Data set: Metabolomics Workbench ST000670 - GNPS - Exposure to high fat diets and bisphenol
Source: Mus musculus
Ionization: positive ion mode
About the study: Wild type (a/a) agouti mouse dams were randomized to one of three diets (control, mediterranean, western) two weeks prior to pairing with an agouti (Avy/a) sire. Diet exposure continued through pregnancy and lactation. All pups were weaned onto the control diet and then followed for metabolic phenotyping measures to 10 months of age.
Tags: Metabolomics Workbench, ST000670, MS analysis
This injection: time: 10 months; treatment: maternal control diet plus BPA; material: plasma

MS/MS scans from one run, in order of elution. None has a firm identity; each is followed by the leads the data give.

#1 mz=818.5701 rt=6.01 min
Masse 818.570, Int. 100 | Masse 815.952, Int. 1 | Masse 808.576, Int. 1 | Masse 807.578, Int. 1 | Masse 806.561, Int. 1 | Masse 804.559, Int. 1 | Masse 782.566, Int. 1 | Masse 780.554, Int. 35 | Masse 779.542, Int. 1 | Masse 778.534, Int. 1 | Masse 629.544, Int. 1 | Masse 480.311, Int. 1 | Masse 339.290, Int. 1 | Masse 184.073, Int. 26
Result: Best ion formula, uncertain: C47H81NO8P+. This scan alone may not settle the call.
Peak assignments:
- 818.570: C47H81NO8P+ precursor
- 780.554: C44H79NO8P+
- 184.073: C5H15NO4P+

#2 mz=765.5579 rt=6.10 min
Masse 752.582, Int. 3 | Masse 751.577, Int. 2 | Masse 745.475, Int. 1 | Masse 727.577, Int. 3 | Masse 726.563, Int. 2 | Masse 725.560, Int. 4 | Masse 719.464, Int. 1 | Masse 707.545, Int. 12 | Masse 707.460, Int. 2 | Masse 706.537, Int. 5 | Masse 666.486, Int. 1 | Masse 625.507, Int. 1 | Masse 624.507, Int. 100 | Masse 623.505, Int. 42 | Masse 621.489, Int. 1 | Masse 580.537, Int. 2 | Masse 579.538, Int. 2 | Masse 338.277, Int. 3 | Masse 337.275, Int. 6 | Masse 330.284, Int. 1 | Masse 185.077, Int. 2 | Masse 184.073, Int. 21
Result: Best ion formula, uncertain: C43H78N2O7P+.

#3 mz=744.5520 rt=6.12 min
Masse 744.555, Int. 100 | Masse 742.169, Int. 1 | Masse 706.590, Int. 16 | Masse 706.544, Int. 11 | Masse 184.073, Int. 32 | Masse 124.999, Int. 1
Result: Best ion formula, uncertain: C41H79NO8P+. Class: Glycerophospholipids.
Peak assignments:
- 744.555: C41H79NO8P+ precursor
- 184.073: C5H15NO4P+

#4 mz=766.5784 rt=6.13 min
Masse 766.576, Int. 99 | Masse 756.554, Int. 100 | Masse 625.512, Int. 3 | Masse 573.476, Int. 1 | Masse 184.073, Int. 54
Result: Best ion formula, uncertain: C44H81NO7P+. This scan alone may not settle the call.

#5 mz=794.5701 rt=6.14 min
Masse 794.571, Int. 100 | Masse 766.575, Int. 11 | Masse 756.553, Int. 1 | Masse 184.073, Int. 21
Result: Likely formula C45H80NO8P ([M+H]+, ion C45H81NO8P+).
Peak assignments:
- 794.571: C45H81NO8P+ precursor
- 766.575: C44H81NO7P+
- 756.553: C42H79NO8P+
- 184.073: C5H15NO4P+

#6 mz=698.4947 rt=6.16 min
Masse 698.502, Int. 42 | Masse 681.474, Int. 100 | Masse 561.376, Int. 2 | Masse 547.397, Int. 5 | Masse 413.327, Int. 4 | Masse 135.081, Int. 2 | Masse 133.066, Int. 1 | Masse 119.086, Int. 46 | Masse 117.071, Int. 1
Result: Best ion formula, uncertain: C42H68NO7+.
Candidates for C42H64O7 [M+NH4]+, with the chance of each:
- 0.14 CCCCCCCCCCCCCCCCCC(=O)OCC(O)C1OC(c2ccc(C)c(C)c2)OC2COC(c3ccc(C)c(C)c3)OC21
- 0.86 other
Peak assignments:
- 698.502: C42H68NO7+ precursor
- 681.474: C42H65O7+
- 547.397: C33H55O6+
- 119.086: C9H11+

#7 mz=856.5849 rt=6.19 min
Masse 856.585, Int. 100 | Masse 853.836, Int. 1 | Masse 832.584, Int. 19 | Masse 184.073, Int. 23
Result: Likely formula C50H82NO8P ([M+H]+, ion C50H83NO8P+). Class: Glycerophospholipids.
Peak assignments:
- 856.585: C50H83NO8P+ precursor
- 184.073: C5H15NO4P+

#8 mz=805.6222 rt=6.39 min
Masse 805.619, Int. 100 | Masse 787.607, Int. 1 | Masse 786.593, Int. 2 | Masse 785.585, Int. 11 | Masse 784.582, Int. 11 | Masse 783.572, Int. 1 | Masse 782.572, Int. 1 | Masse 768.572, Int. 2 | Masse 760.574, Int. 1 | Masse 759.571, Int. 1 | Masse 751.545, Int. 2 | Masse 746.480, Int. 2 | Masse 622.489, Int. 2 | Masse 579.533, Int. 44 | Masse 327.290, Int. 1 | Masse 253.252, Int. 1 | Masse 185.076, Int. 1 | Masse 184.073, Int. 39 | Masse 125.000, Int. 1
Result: Best ion formula, uncertain: C47H86N2O6P+.

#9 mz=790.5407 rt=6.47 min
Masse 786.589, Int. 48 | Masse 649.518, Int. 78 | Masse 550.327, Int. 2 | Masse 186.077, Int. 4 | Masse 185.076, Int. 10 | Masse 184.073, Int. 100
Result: Best ion formula, uncertain: C45H77NO8P+.

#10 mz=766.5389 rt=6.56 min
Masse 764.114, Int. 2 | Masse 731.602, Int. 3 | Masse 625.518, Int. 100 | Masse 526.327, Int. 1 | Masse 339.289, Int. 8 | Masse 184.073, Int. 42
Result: The ion is C43H77NO8P+.

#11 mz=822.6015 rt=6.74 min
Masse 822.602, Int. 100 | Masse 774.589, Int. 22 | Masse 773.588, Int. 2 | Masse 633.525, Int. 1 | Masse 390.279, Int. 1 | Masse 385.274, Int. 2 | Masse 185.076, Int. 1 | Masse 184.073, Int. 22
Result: Best ion formula, uncertain: C47H85NO8P+. This scan alone may not settle the call.

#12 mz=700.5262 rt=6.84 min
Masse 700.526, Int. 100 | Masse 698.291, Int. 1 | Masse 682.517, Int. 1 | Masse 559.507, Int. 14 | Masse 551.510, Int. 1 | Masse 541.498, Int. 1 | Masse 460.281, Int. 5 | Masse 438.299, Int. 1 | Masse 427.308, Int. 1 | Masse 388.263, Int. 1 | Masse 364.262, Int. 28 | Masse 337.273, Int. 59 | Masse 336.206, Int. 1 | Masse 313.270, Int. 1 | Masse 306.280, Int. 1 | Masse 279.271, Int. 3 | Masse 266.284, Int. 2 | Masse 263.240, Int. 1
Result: A weak lead: PE O-34:3, C39H74NO7P, [M+H]+.
Peak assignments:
- 700.526: C39H75NO7P+ precursor
- 559.507: C37H67O3+
- 460.281: C23H43NO6P+
- 364.262: C18H39NO4P+
- 337.273: C21H37O3+

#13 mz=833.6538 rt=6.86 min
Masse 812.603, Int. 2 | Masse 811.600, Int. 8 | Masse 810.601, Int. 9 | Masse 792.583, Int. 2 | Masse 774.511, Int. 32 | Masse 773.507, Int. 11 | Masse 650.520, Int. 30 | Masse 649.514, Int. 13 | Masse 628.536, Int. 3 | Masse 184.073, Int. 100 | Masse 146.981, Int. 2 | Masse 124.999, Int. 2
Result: A weak lead: SM 44:6;O2, C49H89N2O6P, [M+H]+.
Peak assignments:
- 184.073: C5H15NO4P+

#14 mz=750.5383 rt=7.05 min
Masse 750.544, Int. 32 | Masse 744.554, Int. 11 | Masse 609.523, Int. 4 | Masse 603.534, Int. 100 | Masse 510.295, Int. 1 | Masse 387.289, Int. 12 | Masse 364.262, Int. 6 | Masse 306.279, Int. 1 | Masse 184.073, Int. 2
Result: Best ion formula, uncertain: C43H77NO7P+.
Peak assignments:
- 750.544: C43H77NO7P+ precursor
- 603.534: C39H71O4+
- 387.289: C25H39O3+
- 364.262: C18H39NO4P+

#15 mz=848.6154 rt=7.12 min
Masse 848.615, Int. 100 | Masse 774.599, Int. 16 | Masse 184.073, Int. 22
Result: Likely formula C49H86NO8P ([M+H]+, ion C49H87NO8P+). Class: Glycerophospholipids.
Peak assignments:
- 848.615: C49H87NO8P+ precursor
- 184.073: C5H15NO4P+

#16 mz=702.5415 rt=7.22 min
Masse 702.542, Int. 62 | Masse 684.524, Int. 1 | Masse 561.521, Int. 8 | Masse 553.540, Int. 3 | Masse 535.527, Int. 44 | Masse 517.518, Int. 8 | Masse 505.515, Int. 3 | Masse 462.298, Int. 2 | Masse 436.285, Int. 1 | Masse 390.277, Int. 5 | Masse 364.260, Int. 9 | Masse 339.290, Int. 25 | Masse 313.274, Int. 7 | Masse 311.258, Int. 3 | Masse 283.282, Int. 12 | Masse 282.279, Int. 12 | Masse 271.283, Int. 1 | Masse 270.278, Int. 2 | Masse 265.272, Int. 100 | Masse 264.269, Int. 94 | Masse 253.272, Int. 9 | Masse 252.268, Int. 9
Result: The ion is C39H77NO7P+.
Peak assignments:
- 702.542: C39H77NO7P+ precursor
- 390.277: C20H41NO4P+
- 364.260: C18H39NO4P+
- 339.290: C21H39O3+
- 313.274: C19H37O3+
- 282.279: C18H36NO+
- 264.269: C18H34N+
- 252.268: C17H34N+

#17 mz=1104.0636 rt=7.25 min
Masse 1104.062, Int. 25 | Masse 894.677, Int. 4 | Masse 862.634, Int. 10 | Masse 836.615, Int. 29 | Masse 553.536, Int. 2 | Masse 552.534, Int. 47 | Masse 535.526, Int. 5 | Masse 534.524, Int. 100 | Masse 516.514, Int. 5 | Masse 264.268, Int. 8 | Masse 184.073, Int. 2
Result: Best ion formula, uncertain: C70H139N2O6+. Some main peaks are unassigned, so the spectrum may be mixed.

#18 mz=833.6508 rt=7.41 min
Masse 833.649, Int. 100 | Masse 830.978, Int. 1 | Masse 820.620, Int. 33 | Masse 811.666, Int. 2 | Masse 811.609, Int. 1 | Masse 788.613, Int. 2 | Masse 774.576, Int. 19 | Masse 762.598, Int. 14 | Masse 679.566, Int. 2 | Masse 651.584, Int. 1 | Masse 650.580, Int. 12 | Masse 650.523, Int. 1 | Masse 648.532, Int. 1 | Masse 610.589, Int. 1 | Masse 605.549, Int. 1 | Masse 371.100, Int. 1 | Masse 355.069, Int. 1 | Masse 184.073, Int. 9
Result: The ion is C47H91N2NaO6P+.
Peak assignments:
- 833.649: C47H91N2NaO6P+ precursor
- 774.576: C44H82NNaO6P+

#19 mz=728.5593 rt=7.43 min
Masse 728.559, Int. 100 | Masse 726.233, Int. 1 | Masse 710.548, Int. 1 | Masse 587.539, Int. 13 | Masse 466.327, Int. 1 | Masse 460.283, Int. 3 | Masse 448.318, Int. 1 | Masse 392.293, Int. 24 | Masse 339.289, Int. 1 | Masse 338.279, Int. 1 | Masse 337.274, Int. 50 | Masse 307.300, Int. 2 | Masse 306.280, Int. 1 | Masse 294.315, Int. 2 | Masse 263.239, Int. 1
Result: A weak lead: PE O-36:3, C41H78NO7P, [M+H]+.
Peak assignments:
- 728.559: C41H79NO7P+ precursor
- 587.539: C39H71O3+
- 460.283: C23H43NO6P+
- 392.293: C20H43NO4P+
- 337.274: C21H37O3+

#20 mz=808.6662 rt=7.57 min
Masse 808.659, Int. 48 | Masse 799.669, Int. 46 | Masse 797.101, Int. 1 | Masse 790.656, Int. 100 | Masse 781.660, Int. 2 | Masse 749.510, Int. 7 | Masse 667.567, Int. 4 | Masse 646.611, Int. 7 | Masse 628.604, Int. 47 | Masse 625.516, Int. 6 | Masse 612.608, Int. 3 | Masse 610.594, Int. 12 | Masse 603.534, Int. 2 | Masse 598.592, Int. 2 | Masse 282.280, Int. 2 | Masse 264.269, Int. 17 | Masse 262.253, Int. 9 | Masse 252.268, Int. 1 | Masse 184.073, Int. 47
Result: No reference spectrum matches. No confident formula. Neutral losses: H2O to 790.656, C6H12O6 to 628.604.

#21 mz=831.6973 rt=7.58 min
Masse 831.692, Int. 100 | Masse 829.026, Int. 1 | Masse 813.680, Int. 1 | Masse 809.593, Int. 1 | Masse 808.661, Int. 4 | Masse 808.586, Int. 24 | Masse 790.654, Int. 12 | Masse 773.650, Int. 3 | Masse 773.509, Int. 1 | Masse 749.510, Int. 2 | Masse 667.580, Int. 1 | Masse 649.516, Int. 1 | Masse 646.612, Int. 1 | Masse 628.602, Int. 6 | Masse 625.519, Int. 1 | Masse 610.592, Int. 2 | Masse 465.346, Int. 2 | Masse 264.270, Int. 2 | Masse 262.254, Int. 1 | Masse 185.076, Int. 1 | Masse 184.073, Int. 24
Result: A weak lead: SM 42:1;O3, C47H95N2O7P, [M+H]+. This scan alone may not settle the call.
Peak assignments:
- 831.692: C47H96N2O7P+ precursor
- 773.650: C44H90N2O6P+
- 465.346: C23H50N2O5P+
- 264.270: C18H34N+
- 262.254: C18H32N+
- 184.073: C5H15NO4P+

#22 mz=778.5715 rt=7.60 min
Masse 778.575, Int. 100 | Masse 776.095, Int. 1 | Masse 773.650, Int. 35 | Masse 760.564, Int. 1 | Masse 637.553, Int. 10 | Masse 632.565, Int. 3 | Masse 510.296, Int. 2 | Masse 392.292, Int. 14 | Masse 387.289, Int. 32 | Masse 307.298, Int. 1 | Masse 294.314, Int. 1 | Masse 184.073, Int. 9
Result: The ion is C45H81NO7P+.
Peak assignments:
- 778.575: C45H81NO7P+ precursor
- 510.296: C27H45NO6P+
- 392.292: C20H43NO4P+
- 387.289: C25H39O3+
- 184.073: C5H15NO4P+
